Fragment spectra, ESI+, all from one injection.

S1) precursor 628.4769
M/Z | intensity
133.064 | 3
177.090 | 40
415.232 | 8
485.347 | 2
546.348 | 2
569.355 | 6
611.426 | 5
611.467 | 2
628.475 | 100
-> Tentative formulas, best first: C35H66NO8+ 0.21. RT 262 s.

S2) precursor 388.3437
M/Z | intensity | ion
71.087 | 5 | C5H11+
101.060 | 14 | C5H9O2+
111.043 | 18 | C6H7O2+
129.054 | 86 | C6H9O3+
147.064 | 27 | C6H11O4+
241.179 | 23 | 
259.190 | 27 | C14H27O4+
339.291 | 11 | C21H39O3+
357.291 | 4 | 
371.223 | 11 | 
371.315 | 100 | C22H43O4+
-> Likely Di(2-ethylhexyl) adipate, CCCCC(CC)COC(=O)CCCCC(=O)OCC(CC)CCCC (C22H42O4, [M+NH4]+). Class: Fatty Acyls. RT 255 s.
Ranked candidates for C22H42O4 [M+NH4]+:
Di(2-ethylhexyl) adipate, CCCCC(CC)COC(=O)CCCCC(=O)OCC(CC)CCCC, p=0.85
Dioctyl adipate, CCCCCCCCOC(=O)CCCCC(=O)OCCCCCCCC, p=0.07
something else, p=0.08

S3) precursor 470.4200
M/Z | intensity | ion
55.055 | 5 | C4H7+
83.086 | 5 | C6H11+
88.112 | 7 | C5H14N+
100.112 | 100 | C6H14N+
351.258 | 18 | 
352.258 | 13 | 
379.360 | 5 | 
385.343 | 6 | C27H45O+
410.290 | 7 | 
421.363 | 15 | C27H49O3+
429.288 | 6 | 
435.418 | 6 | 
453.345 | 6 | 
453.386 | 16 | 
470.418 | 99 | C28H56NO4+ (precursor)
-> Ion formula C28H56NO4+; adduct and structure open. This scan alone may not settle the call. RT 254 s.
Ranked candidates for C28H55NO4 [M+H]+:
CCCCCCCCCCCCCCCCCCOC(=O)C(CC(C)C)N(C)C(=O)OCC, p=0.05
CCCCCCCCCCCCCCCCCOC(=O)C(CC(C)C)N(C)C(=O)OCCC, p=0.05
CCCCCCCCCCCCCCCOC(=O)C(CC(C)C)N(C)C(=O)OCC(C)(C)C, p=0.04
CCCCCCCCCCCCCCCCOC(=O)C(CC(C)C)N(C)C(=O)OCC(C)C, p=0.04
CCCCCCCCCCCCCCCCOC(=O)C(CC(C)C)N(C)C(=O)OCCCC, p=0.03
something else, p=0.79

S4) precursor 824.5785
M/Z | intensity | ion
184.072 | 19 | C5H15NO4P+
674.438 | 5 | C35H65NO9P+
806.567 | 33 | C46H81NO8P+
824.577 | 100 | C46H83NO9P+ (precursor)
-> Likely the lipid PC 38:5;O (C46H82NO9P, [M+H]+). This scan alone may not settle the call. RT 256 s.

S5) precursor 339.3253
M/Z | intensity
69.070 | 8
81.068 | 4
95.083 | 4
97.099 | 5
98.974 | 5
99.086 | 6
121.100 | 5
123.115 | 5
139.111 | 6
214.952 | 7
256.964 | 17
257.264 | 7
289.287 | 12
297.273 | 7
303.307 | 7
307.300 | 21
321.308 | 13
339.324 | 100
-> Tentatively the lipid FA 21:1 methyl ester (C22H42O2, [M+H]+). RT 253 s.

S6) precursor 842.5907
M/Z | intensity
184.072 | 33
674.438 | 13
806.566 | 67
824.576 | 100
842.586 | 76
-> Losses from the precursor: H2O to 824.576, 2 H2O to 806.566. RT 257 s.

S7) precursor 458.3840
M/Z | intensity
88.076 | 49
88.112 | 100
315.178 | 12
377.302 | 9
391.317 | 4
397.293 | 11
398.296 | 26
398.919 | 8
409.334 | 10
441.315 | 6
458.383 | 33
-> Tentative formulas, best first: C26H52NO5+ 0.71. Assuming C26H52NO5+: assigned ions: 409.334 C25H45O4+, 391.317 C25H43O3+, 377.302 C24H41O3+. RT 254 s.

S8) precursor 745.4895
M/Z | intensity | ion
163.110 | 5 | C11H15O+
219.173 | 100 | C15H23O+
728.461 | 15 | C44H62N3O6+
745.487 | 87 | C44H65N4O6+ (precursor)
-> [M+NH4]+ of C44H61N3O6; best candidate, uncertain: CC(C)(C)c1cc(Cn2c(=O)n(Cc3cc(C(C)(C)C)c(O)c(C(C)(C)C)c3)c(=O)n(Cc3cc(C(C)(C)C)c(O)c(C(C)(C)C)c3)c2=O)ccc1O. Class: Benzene and substituted derivatives. RT 255 s.
Ranked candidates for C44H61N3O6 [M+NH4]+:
CC(C)(C)c1cc(Cn2c(=O)n(Cc3cc(C(C)(C)C)c(O)c(C(C)(C)C)c3)c(=O)n(Cc3cc(C(C)(C)C)c(O)c(C(C)(C)C)c3)c2=O)ccc1O, p=0.67
something else, p=0.33

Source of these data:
Run type: pooled QC
Title: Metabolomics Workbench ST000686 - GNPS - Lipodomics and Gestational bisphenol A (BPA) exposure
